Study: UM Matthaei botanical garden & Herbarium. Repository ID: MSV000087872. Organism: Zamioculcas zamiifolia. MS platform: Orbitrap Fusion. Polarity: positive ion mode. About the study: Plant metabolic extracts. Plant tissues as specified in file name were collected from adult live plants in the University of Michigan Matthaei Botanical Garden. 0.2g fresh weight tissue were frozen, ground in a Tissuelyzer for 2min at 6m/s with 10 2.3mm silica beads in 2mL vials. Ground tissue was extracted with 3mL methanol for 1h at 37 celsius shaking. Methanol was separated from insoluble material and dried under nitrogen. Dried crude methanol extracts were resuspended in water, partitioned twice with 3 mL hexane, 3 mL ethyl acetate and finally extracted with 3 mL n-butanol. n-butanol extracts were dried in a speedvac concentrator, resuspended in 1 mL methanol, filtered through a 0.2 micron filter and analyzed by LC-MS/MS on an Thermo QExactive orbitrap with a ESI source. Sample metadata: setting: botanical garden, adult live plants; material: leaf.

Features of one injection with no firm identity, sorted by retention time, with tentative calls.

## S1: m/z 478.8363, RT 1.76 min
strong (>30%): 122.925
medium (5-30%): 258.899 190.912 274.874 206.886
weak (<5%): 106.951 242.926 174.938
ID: Likely inorganic or metal-containing ion. (p = 0.80)

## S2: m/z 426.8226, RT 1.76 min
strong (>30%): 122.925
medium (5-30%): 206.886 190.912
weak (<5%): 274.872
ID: Likely inorganic or metal-containing ion. (p = 0.80)

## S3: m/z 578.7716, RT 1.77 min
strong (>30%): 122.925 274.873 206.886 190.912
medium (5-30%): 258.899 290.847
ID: Likely inorganic or metal-containing ion. (p = 0.80)

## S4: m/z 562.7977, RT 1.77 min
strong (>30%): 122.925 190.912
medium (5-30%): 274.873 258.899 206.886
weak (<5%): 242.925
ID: Likely inorganic or metal-containing ion. (p = 0.80)

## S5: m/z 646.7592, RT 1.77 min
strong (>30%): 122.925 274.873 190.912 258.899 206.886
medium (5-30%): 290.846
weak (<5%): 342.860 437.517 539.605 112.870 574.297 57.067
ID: Likely inorganic or metal-containing ion. (p = 0.80)

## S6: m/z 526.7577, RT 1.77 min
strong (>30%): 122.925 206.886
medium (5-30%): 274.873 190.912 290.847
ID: Likely inorganic or metal-containing ion. (p = 0.80)

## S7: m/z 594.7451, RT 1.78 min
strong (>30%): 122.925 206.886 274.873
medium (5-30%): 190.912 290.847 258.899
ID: Likely inorganic or metal-containing ion. (p = 0.80)

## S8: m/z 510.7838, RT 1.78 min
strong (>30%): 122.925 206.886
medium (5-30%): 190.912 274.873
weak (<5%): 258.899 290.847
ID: Likely inorganic or metal-containing ion. (p = 0.80)

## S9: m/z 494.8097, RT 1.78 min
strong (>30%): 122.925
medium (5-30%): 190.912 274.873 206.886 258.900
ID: Likely inorganic or metal-containing ion. (p = 0.80)

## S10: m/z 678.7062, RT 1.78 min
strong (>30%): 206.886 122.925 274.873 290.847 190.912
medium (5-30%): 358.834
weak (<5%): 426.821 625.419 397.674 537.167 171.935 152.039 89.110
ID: Likely inorganic or metal-containing ion. (p = 0.80)

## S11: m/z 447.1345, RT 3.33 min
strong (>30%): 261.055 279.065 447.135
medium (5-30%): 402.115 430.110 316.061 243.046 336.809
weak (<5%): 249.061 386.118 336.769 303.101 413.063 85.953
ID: Tentative formulas, best first: C25H20FN2O5+ (77% of fragment height); C23H24N2NaO4S+ (84% of fragment height); C19H28ClN2O6S+ (81% of fragment height). Precursor loses CH3NO to 402.115.

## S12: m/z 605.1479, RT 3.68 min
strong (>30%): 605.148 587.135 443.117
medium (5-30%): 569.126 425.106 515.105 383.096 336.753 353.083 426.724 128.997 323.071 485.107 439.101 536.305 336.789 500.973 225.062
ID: Tentative composition C26H30NaO15+. (p = 0.83).
Fragment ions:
605.148 = C26H30NaO15+ precursor
515.105 = C21H23O15+ (C5H7Na lost)
353.083 = C14H18NaO9+
225.062 = C7H13O8+

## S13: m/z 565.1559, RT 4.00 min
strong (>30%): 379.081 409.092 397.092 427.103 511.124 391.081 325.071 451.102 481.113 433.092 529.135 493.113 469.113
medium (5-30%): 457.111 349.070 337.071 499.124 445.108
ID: Ion formula C26H29O14+; adduct and structure open. Class: Flavonoids. (p = 1.00).
Fragment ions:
529.135 = C26H25O12+ (2 H2O lost)
511.124 = C26H23O11+ (3 H2O lost)
499.124 = C25H23O11+ (CH6O3 lost)
493.113 = C26H21O10+ (H8O4 lost)
481.113 = C25H21O10+ (CH8O4 lost)
469.113 = C24H21O10+ (C2H8O4 lost)
451.102 = C24H19O9+ (C2H10O5 lost)
433.092 = C24H17O8+ (C2H12O6 lost)
427.103 = C22H19O9+ (C4H10O5 lost)
397.092 = C21H17O8+ (C5H12O6 lost)
337.071 = C19H13O6+
325.071 = C18H13O6+

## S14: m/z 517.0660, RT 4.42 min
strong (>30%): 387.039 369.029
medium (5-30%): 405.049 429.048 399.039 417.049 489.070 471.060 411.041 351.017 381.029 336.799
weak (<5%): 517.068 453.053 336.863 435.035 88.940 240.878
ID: Tentative formulas, best first: C21H17N4O10S+ (85% of fragment height). Precursor loses CO to 489.070.

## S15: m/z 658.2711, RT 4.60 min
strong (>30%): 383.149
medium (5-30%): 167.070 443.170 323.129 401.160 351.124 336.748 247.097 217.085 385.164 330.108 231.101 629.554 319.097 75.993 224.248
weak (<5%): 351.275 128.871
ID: C30H44NO15+; most likely C30H40O15 as [M+NH4]+. No structure assigned. Much of the strong signal is not assigned to this ion.

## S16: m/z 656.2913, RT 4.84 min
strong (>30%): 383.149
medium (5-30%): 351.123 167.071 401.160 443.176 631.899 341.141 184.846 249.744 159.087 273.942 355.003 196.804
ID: Ion formula C31H46NO14+; adduct and structure open. This scan alone may not settle the call. Much of the strong signal is not assigned to this ion.

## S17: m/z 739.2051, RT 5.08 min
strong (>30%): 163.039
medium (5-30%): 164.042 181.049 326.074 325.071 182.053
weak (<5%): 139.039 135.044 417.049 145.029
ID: C36H36NO16+; most likely C36H32O16 as [M+NH4]+. No structure assigned. What was isolated is the M+1 isotope of that ion. (p = 0.91)

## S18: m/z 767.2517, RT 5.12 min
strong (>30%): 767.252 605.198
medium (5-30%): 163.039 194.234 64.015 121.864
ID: C37H44NaO16+; most likely C37H44O16 as [M+Na]+. No structure assigned. Class: 2-arylbenzofuran flavonoids. This scan alone may not settle the call. (p = 0.90).
Fragment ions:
767.252 = C37H44NaO16+ precursor
605.198 = C31H34NaO11+ (C6H10O5 lost)
163.039 = C9H7O3+

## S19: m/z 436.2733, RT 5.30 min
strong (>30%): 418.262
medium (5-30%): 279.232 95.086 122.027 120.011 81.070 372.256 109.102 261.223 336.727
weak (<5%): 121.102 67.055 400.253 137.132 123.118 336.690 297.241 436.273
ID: Tentative composition C21H42NO6S+. (p = 0.51).
Fragment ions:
436.273 = C21H42NO6S+ precursor
418.262 = C21H40NO5S+ (H2O lost)
372.256 = C20H38NO3S+ (CH2O2 + H2O lost)
279.232 = C18H31O2+ (C3H11NO4S lost)
261.223 = C18H29O+ (C3H13NO5S lost)
122.027 = C3H8NO2S+
121.102 = C9H13+
120.011 = C3H6NO2S+
109.102 = C8H13+
95.086 = C7H11+
81.070 = C6H9+
67.055 = C5H7+

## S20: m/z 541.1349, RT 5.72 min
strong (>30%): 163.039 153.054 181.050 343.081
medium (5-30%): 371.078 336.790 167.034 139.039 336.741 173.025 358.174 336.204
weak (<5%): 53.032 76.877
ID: C27H25O12+; most likely C27H24O12 as [M+H]+. No structure assigned. (p = 0.85).
Ranked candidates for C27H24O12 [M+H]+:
O=C(O)C(Cc1ccc(O)c(O)c1)OC(=O)C1C(c2ccc(O)c(O)c2)C(C(=O)O)C1c1ccc(O)c(O)c1 (in silico): 11%
O=C(O)C(Cc1ccc(O)c(O)c1)OC(=O)C1C(C(=O)O)C(c2ccc(O)c(O)c2)C1c1ccc(O)c(O)c1 (in silico): 3%
not listed: 86%
Fragment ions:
371.078 = C19H15O8+ (C8H10O4 lost)
343.081 = C18H15O7+ (C9H10O5 lost)
181.050 = C9H9O4+
167.034 = C8H7O4+
163.039 = C9H7O3+
153.054 = C8H9O3+
139.039 = C7H7O3+

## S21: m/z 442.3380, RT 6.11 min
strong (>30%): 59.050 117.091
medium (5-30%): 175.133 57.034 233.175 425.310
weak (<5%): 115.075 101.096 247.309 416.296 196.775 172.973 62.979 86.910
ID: Likely PPG (7), CC(O)COC(C)COC(C)COC(C)COC(C)COC(C)COC(C)CO (C21H44O8, [M+NH4]+). (p = 0.86).
Ranked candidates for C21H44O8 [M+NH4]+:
PPG (7), CC(O)COC(C)COC(C)COC(C)COC(C)COC(C)COC(C)CO: 86%
CC(O)COCC(C)OCC(C)OCC(C)OCC(C)OCC(C)OCC(C)O: 3%
not listed: 11%
Fragment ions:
425.310 = C21H45O8+ (NH3 lost)
233.175 = C12H25O4+
175.133 = C9H19O3+
117.091 = C6H13O2+
59.050 = C3H7O+
57.034 = C3H5O+

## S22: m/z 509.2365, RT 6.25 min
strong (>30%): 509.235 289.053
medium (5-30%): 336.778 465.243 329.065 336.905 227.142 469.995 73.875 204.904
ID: Tentative composition C24H38NaO10+. (p = 0.51).
Fragment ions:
509.235 = C24H38NaO10+ precursor
289.053 = C9H14NaO9+
227.142 = C16H19O+

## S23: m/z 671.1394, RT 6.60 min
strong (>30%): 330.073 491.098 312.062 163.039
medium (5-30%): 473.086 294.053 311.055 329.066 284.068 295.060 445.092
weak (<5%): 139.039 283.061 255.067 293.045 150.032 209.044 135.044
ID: Tentative formulas, best first: C35H27O14+ (100% of fragment height). If right, neutral C35H26O14, [M+H]+. If C35H27O14+: fragments: 491.098 C26H19O10+, 473.086 C26H17O9+, 445.092 C25H17O8+, 329.066 C17H13O7+, 311.055 C17H11O6+, 295.060 C17H11O5+, 283.061 C16H11O5+, 163.039 C9H7O3+, 139.039 C7H7O3+.

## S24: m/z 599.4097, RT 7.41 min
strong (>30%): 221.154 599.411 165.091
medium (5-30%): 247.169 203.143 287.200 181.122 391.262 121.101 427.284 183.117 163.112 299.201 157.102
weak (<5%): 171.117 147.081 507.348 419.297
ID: Tentative composition C40H55O4+. (p = 0.76).
Fragment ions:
599.411 = C40H55O4+ precursor
507.348 = C33H47O4+ (C7H8 lost)
427.284 = C27H39O4+ (C13H16 lost)
419.297 = C29H39O2+ (C11H16O2 lost)
391.262 = C27H35O2+
299.201 = C20H27O2+
287.200 = C19H27O2+
247.169 = C16H23O2+
221.154 = C14H21O2+
203.143 = C14H19O+
183.117 = C14H15+
181.122 = C11H17O2+
171.117 = C13H15+
165.091 = C10H13O2+
163.112 = C11H15O+
157.102 = C12H13+
147.081 = C10H11O+
121.101 = C9H13+

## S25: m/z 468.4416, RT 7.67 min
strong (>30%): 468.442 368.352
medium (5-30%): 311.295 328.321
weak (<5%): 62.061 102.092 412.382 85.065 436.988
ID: [M+H]+ of C29H57NO3; probably CCCCCCCCCCCCCCCCCC(=O)OCCN1C(C)(C)CC(O)CC1(C)C or a near isomer. (p = 0.70).
Ranked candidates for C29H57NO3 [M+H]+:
CCCCCCCCCCCCCCCCCC(=O)OCCN1C(C)(C)CC(O)CC1(C)C: 70%
not listed: 30%
Fragment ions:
468.442 = C29H58NO3+ precursor
368.352 = C23H46NO2+ (C6H12O lost)
328.321 = C20H42NO2+ (C9H16O lost)
311.295 = C20H39O2+ (C9H19NO lost)
102.092 = C5H12NO+
62.061 = C2H8NO+
